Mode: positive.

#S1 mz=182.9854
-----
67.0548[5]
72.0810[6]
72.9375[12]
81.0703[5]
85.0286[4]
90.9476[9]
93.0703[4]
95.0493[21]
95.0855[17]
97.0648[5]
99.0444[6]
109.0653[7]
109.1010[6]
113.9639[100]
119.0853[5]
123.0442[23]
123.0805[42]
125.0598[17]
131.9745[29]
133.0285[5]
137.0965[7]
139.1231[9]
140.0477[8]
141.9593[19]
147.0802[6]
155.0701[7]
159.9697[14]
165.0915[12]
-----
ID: Probably not a sample metabolite as such: iron adduct ion, FeC5H7N2O2+. A better scan would help confirm this. Observed at 4.9 min.

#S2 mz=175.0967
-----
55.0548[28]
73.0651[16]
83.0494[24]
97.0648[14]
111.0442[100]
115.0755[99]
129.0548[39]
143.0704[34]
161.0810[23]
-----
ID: Likely Dimethyl adipate, COC(=O)CCCCC(=O)OC (C8H14O4, [M+H]+). Class: Fatty Acyls. Observed at 3.1 min.
Candidates for C8H14O4 [M+H]+, with the chance of each: Dimethyl adipate, COC(=O)CCCCC(=O)OC 76%; something else 24%
Peaks: m/z 55.0548 C4H7+; m/z 73.0651 C4H9O+; m/z 83.0494 C5H7O+ loss of C3H8O3; m/z 97.0648 C6H9O+ loss of C2H6O3; m/z 111.0442 C6H7O2+ loss of C2H8O2; m/z 115.0755 C6H11O2+ loss of C2H4O2; m/z 129.0548 C6H9O3+ loss of C2H6O; m/z 143.0704 C7H11O3+ loss of CH4O; m/z 161.0810 C7H13O4+ loss of CH2

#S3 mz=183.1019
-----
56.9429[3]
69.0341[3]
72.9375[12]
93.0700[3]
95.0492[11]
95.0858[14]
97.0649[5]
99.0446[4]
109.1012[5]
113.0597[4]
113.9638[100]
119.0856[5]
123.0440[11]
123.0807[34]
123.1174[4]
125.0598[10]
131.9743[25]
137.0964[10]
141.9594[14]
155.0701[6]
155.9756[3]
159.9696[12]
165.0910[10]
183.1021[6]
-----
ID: Likely formula C10H14O3 ([M+H]+, ion C10H15O3+). Some main peaks are unassigned, so the spectrum may be mixed. Observed at 6.0 min.

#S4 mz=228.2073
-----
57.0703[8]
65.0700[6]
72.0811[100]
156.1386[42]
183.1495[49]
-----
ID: Best ion formula, uncertain: C12H26N3O+. A better scan would help confirm this. Observed at 3.0 min.
Peaks: m/z 57.0703 C4H9+; m/z 72.0811 C4H10N+; m/z 156.1386 C9H18NO+ loss of C3H8N2; m/z 183.1495 C10H19N2O+ loss of C2H7N

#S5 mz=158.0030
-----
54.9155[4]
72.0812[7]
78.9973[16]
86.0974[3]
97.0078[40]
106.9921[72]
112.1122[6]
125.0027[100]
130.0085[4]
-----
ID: Unassigned. Observed at 3.4 min.

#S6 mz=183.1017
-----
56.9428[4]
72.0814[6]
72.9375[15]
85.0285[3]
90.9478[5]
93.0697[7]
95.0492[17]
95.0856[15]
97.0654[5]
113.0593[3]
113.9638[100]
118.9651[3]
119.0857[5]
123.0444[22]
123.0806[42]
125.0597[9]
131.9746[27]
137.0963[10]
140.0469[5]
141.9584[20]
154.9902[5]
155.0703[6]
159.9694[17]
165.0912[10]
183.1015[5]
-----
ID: Likely formula C10H14O3 ([M+H]+, ion C10H15O3+). Some main peaks are unassigned, so the spectrum may be mixed. Observed at 5.2 min.

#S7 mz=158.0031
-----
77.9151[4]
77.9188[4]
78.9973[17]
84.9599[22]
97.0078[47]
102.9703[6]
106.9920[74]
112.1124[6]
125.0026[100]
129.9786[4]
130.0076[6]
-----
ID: Probably not a sample metabolite as such: calcium adduct ion, CaC6H4N3+. Observed at 0.3 min.

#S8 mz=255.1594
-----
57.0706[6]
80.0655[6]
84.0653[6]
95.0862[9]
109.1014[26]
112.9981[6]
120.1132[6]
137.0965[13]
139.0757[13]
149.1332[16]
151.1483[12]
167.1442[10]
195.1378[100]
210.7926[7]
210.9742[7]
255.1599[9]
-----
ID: Likely formula C14H22O4 ([M+H]+, ion C14H23O4+). Observed at 4.1 min.
Peaks: m/z 57.0706 C4H9+; m/z 95.0862 C7H11+; m/z 109.1014 C8H13+; m/z 137.0965 C9H13O+; m/z 139.0757 C8H11O2+; m/z 149.1332 C11H17+; m/z 151.1483 C11H19+; m/z 167.1442 C11H19O+ loss of C3H4O3; m/z 195.1378 C12H19O2+ loss of C2H4O2; m/z 255.1599 C14H23O4+ precursor

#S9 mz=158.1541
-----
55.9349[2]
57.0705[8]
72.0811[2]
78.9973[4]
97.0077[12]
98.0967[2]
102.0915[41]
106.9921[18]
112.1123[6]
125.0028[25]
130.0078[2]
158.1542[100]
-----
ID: Likely formula C9H19NO ([M+H]+, ion C9H20NO+). Observed at 4.0 min.
Peaks: m/z 57.0705 C4H9+; m/z 98.0967 C6H12N+ loss of C3H8O; m/z 102.0915 C5H12NO+ loss of C4H8; m/z 112.1123 C7H14N+ loss of C2H6O; m/z 158.1542 C9H20NO+ precursor

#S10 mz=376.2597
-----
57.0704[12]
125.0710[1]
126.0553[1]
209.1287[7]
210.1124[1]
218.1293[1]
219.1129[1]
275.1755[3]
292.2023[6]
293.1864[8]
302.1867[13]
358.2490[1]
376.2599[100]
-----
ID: Likely CC(C)(C)C(=O)Nc1cc(NC(=O)C(C)(C)C)cc(NC(=O)C(C)(C)C)c1 (C21H33N3O3, [M+H]+). Class: Benzene and substituted derivatives. Observed at 4.6 min.
Candidates for C21H33N3O3 [M+H]+, with the chance of each: CC(C)(C)C(=O)Nc1cc(NC(=O)C(C)(C)C)cc(NC(=O)C(C)(C)C)c1 75%; something else 25%
Peaks: m/z 57.0704 C4H9+; m/z 126.0553 C6H8NO2+; m/z 209.1287 C11H17N2O2+; m/z 210.1124 C11H16NO3+; m/z 218.1293 C12H16N3O+; m/z 219.1129 C12H15N2O2+; m/z 275.1755 C16H23N2O2+; m/z 292.2023 C16H26N3O2+ loss of C5H8O; m/z 293.1864 C16H25N2O3+ loss of C5H9N; m/z 302.1867 C17H24N3O2+ loss of C4H10O; m/z 358.2490 C21H32N3O2+ loss of H2O; m/z 376.2599 C21H34N3O3+ precursor

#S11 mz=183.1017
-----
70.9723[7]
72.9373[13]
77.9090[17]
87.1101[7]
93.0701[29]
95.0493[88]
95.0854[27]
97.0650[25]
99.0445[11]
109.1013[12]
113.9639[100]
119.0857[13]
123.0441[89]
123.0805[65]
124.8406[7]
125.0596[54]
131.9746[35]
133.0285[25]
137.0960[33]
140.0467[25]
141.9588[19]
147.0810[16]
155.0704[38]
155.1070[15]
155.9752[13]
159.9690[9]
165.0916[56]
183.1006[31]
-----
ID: Likely formula C10H14O3 ([M+H]+, ion C10H15O3+). Observed at 0.8 min.
Peaks: m/z 93.0701 C7H9+ loss of C3H6O3; m/z 95.0493 C6H7O+ loss of C4H8O2; m/z 95.0854 C7H11+ loss of C3H4O3; m/z 97.0650 C6H9O+ loss of C4H6O2; m/z 99.0445 C5H7O2+ loss of C5H8O; m/z 109.1013 C8H13+ loss of C2H2O3; m/z 119.0857 C9H11+ loss of CH2O2 + H2O; m/z 123.0441 C7H7O2+ loss of C3H8O; m/z 125.0596 C7H9O2+ loss of C3H6O; m/z 137.0960 C9H13O+ loss of CH2O2; m/z 140.0467 C7H8O3+•; m/z 147.0810 C10H11O+ loss of 2 H2O; m/z 155.0704 C8H11O3+ loss of C2H4; m/z 155.1070 C9H15O2+ loss of CO; m/z 165.0916 C10H13O2+ loss of H2O; m/z 183.1006 C10H15O3+ precursor

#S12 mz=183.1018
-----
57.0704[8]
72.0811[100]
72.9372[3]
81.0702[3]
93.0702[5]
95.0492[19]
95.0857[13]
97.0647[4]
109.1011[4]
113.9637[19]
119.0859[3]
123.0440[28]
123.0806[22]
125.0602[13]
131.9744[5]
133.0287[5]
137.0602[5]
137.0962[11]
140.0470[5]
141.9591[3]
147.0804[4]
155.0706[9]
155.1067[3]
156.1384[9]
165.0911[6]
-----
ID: Ion formula C10H15O3+; adduct and structure open. Some main peaks are unassigned, so the spectrum may be mixed. Observed at 3.2 min.

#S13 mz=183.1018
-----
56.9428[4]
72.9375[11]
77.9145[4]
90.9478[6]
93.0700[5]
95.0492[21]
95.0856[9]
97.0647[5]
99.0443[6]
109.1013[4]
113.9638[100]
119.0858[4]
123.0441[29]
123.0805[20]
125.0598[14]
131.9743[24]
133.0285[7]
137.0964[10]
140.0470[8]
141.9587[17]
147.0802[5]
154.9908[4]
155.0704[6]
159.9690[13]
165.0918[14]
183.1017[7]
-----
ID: Likely formula C10H14O3 ([M+H]+, ion C10H15O3+). Some main peaks are unassigned, so the spectrum may be mixed. Observed at 0.3 min.

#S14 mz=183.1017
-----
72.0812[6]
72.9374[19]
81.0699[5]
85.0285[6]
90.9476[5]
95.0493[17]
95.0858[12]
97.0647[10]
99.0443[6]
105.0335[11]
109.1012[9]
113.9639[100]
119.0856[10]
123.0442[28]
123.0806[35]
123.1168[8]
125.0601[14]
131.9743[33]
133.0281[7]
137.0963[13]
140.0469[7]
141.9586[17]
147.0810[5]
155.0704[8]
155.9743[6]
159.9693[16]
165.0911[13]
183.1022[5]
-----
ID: Likely formula C10H14O3 ([M+H]+, ion C10H15O3+). Some main peaks are unassigned, so the spectrum may be mixed. Observed at 4.7 min.

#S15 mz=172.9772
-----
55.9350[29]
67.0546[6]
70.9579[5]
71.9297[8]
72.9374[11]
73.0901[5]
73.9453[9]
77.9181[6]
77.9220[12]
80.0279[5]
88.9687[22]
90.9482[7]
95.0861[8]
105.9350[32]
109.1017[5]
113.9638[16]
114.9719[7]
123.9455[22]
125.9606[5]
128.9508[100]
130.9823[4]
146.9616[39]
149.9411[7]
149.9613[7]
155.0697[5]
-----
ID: Reads as inorganic or metal-containing ion. Observed at 0.3 min.

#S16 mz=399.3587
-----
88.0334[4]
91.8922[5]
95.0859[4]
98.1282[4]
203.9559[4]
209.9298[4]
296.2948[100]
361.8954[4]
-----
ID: Tentatively pendecamaine, CCCCCCCCCCCCCCCC(=O)NCCC[N+](C)(C)CC(=O)[O-] or a related isomer (C23H46N2O3, [M+H]+). Class: Carboxylic acids and derivatives. Observed at 5.2 min.
Candidates for C23H46N2O3 [M+H]+, with the chance of each: pendecamaine, CCCCCCCCCCCCCCCC(=O)NCCC[N+](C)(C)CC(=O)[O-] 51%; something else 49%
Peaks: m/z 95.0859 C7H11+; m/z 296.2948 C19H38NO+

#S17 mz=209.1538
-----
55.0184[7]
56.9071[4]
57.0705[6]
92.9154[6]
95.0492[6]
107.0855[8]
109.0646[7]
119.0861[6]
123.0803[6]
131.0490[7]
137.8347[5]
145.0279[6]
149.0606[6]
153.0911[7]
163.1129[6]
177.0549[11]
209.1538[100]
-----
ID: Ion formula C13H21O2+; adduct and structure open. Observed at 3.7 min.
Peaks: m/z 55.0184 C3H3O+; m/z 57.0705 C4H9+; m/z 95.0492 C6H7O+; m/z 107.0855 C8H11+; m/z 109.0646 C7H9O+; m/z 119.0861 C9H11+ loss of C4H10O2; m/z 153.0911 C9H13O2+ loss of C4H8; m/z 163.1129 C11H15O+ loss of C2H6O; m/z 209.1538 C13H21O2+ precursor

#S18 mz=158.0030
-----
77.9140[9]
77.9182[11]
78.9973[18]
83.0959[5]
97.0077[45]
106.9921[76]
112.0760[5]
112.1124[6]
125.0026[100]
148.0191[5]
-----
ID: No annotation. Observed at 0.9 min.

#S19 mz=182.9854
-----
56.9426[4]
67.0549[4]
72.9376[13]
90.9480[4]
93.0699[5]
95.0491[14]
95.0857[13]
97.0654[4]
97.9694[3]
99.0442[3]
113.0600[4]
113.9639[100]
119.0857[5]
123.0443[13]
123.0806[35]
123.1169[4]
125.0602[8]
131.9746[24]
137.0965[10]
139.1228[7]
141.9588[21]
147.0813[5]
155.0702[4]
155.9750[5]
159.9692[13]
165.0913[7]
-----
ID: Reads as inorganic or metal-containing ion. A better scan would help confirm this. Observed at 5.9 min.

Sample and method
Acquired on: Q Exactive
Sample: run type: blank
Dataset: Pharm vs Control Skin study
